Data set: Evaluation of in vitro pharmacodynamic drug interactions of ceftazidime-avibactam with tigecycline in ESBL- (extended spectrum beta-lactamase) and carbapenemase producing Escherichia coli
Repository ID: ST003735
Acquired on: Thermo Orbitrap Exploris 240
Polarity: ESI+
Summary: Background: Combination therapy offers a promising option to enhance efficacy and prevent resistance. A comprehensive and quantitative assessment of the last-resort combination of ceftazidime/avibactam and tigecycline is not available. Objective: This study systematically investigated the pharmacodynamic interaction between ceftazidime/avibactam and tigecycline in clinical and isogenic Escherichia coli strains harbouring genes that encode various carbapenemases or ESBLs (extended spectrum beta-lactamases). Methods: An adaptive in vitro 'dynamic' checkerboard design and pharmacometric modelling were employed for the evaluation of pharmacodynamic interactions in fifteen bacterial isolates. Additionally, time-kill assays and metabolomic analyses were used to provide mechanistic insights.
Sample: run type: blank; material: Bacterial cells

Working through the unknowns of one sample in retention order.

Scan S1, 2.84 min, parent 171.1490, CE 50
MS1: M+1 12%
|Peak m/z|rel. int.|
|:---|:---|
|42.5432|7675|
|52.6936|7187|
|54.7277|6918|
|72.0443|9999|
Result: The ion is C9H19N2O+. A better scan would help confirm this. Much of the strong signal is not assigned to this ion.

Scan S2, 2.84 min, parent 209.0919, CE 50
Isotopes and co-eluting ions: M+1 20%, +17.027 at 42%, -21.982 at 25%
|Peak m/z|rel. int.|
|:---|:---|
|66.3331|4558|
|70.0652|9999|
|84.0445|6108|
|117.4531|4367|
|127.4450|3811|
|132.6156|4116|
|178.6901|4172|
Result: The ion is C10H13N2O3+. A better scan would help confirm this. Much of the strong signal is not assigned to this ion.

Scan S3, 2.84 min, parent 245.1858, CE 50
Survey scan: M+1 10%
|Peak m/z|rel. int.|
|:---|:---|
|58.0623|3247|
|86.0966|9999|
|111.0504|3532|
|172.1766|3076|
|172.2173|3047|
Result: Ion formula probably C12H25N2O3+.

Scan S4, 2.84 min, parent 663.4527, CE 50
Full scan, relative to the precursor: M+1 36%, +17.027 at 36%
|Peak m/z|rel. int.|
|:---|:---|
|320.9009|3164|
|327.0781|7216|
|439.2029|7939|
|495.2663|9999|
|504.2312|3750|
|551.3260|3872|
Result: [M+H]+ of C42H63O4P; probably Tris(2,4-di-tert-butylphenyl)phosphate, CC(C)(C)c1ccc(OP(=O)(Oc2ccc(C(C)(C)C)cc2C(C)(C)C)Oc2ccc(C(C)(C)C)cc2C(C)(C)C)c(C(C)(C)C)c1 or a near isomer. Confidence 0.78.
Structure candidates for C42H63O4P [M+H]+, most likely first: Tris(2,4-di-tert-butylphenyl)phosphate, CC(C)(C)c1ccc(OP(=O)(Oc2ccc(C(C)(C)C)cc2C(C)(C)C)Oc2ccc(C(C)(C)C)cc2C(C)(C)C)c(C(C)(C)C)c1, p=41% | tris(3,5-ditert-butylphenyl) phosphate, CC(C)(C)c1cc(OP(=O)(Oc2cc(C(C)(C)C)cc(C(C)(C)C)c2)Oc2cc(C(C)(C)C)cc(C(C)(C)C)c2)cc(C(C)(C)C)c1, p=3% | other, p=56%
Annotated peaks: 495.2663 C30H40O4P+ (C12H24 lost) | 439.2029 C26H32O4P+ | 327.0781 C18H16O4P+

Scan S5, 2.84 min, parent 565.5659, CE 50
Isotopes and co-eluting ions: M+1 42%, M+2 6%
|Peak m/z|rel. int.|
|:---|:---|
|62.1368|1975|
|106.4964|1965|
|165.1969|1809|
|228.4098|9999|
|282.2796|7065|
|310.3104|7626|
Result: Ion formula probably C36H73N2O2+. Much of the strong signal is not assigned to this ion.

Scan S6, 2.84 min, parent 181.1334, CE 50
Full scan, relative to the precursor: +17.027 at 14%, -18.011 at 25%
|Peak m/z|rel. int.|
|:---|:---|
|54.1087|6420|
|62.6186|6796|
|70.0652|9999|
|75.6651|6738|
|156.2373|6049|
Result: Ion formula probably C10H17N2O+. A better scan would help confirm this. Much of the strong signal is not assigned to this ion.

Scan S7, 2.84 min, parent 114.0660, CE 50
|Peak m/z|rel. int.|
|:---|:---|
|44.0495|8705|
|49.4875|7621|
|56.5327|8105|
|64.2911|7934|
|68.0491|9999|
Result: The ion is C4H8N3O+. A better scan would help confirm this. The spectrum may be mixed.

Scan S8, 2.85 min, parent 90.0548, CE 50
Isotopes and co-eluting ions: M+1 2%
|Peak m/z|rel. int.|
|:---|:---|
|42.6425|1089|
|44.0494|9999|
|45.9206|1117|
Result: Ion C3H8NO2+, likely [M+H]+ of C3H7NO2; structure open. A better scan would help confirm this. Confidence 0.78.
Structure candidates for C3H7NO2 [M+H]+, most likely first: Alanine, CC(N)C(=O)O, p=31% | Sarcosine, CNCC(=O)O, p=3% | other, p=66%
Annotated peaks: 44.0494 C2H6N+ (CH2O2 lost)

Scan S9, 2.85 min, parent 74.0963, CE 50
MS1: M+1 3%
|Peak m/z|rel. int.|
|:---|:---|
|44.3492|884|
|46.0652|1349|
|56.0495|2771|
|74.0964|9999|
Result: Ion C4H12N+, likely [M+H]+ of C4H11N; structure open.

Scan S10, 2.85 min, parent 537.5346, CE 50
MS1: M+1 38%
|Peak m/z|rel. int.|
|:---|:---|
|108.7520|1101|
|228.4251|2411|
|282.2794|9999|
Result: The ion is C34H69N2O2+. A better scan would help confirm this. Confidence 0.98.
Annotated peaks: 282.2794 C18H36NO+

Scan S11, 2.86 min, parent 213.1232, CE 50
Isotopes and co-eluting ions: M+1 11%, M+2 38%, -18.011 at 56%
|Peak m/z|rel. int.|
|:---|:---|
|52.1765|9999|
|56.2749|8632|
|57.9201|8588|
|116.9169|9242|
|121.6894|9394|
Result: The ion is C10H17N2O3+. A better scan would help confirm this. Much of the strong signal is not assigned to this ion.

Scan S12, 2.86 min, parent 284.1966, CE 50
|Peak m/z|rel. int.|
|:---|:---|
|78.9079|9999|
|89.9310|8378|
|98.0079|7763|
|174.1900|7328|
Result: Ion formula probably C14H26N3O3+. This ion alone may not settle the call. Much of the strong signal is not assigned to this ion.

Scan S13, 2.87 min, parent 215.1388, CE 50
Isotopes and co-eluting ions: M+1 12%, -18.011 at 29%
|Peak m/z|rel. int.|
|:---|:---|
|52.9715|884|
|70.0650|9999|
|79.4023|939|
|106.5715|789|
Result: [M+H]+ of C10H18N2O3; probably H-Pro-Val-OH, CC(C)C(NC(=O)C1CCCN1)C(=O)O or a near isomer. Likely class: Carboxylic acids and derivatives. A better scan would help confirm this. Confidence 0.73.
Structure candidates for C10H18N2O3 [M+H]+, most likely first: H-Pro-Val-OH, CC(C)C(NC(=O)C1CCCN1)C(=O)O, p=73% | other, p=27%
Annotated peaks: 70.0650 C4H8N+ (C6H11NO3 lost)

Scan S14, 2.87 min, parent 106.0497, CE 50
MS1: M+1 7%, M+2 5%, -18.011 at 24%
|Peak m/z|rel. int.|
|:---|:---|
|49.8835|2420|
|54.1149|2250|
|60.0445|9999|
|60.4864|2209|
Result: Likely SERINE, NC(CO)C(=O)O (C3H7NO3, [M+H]+). Likely class: Carboxylic acids and derivatives. A better scan would help confirm this. Confidence 0.79.
Structure candidates for C3H7NO3 [M+H]+, most likely first: SERINE, NC(CO)C(=O)O, p=79% | other, p=21%
Annotated peaks: 60.0445 C2H6NO+ (CH2O2 lost)

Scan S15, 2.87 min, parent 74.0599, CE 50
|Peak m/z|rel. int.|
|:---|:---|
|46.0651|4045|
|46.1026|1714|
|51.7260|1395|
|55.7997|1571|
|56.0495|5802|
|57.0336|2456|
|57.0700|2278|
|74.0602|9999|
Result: Ion C3H8NO+, likely [M+H]+ of C3H7NO; structure open. Confidence 0.73. The spectrum may be mixed.
Structure candidates for C3H7NO [M+H]+, most likely first: Propanamide, CCC(N)=O, p=25% | Aminoacetone, CC(=O)CN, p=9% | N-Methylacetamide, CNC(C)=O, p=7% | other, p=59%
Annotated peaks: 74.0602 C3H8NO+ (precursor) | 57.0336 C3H5O+ (NH3 lost) | 56.0495 C3H6N+ (H2O lost) | 46.0651 C2H8N+ (CO lost)

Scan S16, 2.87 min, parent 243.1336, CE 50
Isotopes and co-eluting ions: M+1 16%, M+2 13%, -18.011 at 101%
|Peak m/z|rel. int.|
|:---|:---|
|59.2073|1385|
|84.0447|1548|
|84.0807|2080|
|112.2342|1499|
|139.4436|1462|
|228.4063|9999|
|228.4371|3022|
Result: The ion is C11H19N2O4+. A better scan would help confirm this. Much of the strong signal is not assigned to this ion.

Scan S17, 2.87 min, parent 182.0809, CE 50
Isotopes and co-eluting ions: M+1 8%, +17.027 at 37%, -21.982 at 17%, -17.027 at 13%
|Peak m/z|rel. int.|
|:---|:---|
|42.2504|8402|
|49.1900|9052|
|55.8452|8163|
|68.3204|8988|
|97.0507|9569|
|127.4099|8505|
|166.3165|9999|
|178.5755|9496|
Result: The ion is C9H12NO3+. A better scan would help confirm this. Much of the strong signal is not assigned to this ion.

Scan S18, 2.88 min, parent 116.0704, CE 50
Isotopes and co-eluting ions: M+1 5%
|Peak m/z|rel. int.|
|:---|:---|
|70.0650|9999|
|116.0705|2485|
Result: [M+H]+ of C5H9NO2; a weak lead is Proline, O=C(O)C1CCCN1 or something close to it. Likely class: Carboxylic acids and derivatives. Confidence 0.66.
Structure candidates for C5H9NO2 [M+H]+, most likely first: Proline, O=C(O)C1CCCN1, p=45% | other, p=55%
Annotated peaks: 116.0705 C5H10NO2+ (precursor) | 70.0650 C4H8N+ (CH2O2 lost)

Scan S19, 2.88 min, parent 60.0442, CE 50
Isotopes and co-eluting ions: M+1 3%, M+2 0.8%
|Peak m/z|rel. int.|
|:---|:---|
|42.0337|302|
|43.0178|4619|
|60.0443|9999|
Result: The ion is C2H6NO+. Confidence 1.00.
Annotated peaks: 60.0443 C2H6NO+ (precursor) | 43.0178 C2H3O+ (NH3 lost) | 42.0337 C2H4N+ (H2O lost)

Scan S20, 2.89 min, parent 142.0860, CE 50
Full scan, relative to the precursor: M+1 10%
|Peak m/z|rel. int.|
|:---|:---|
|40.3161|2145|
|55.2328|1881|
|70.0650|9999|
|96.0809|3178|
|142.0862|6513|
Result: The ion is C7H12NO2+. Confidence 1.00.
Structure candidates for C7H11NO2 [M+H]+, most likely first: CC1OC(=O)C2CCCN12, p=14% | other, p=86%
Annotated peaks: 142.0862 C7H12NO2+ (precursor) | 96.0809 C6H10N+ (CH2O2 lost) | 70.0650 C4H8N+ (C3H4O2 lost)

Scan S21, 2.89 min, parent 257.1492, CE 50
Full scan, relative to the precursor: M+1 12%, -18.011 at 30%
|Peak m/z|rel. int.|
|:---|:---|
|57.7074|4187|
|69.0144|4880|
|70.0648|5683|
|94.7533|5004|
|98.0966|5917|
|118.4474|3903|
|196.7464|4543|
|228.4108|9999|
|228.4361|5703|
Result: The ion is C12H21N2O4+. A better scan would help confirm this. Much of the strong signal is not assigned to this ion.

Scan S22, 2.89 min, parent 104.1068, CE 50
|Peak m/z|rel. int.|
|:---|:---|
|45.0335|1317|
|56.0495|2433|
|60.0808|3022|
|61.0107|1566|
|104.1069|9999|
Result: Likely Choline, C[N+](C)(C)CCO (C5H14NO, [M]+). Confidence 0.88. The spectrum may be mixed.
Structure candidates for C5H14NO [M]+, most likely first: Choline, C[N+](C)(C)CCO, p=88% | other, p=12%
Annotated peaks: 104.1069 C5H14NO+ (precursor) | 60.0808 C3H10N+ protonated trimethylamine | 56.0495 C3H6N+ (C2H8O lost) | 45.0335 C2H5O+ (C3H9N lost)
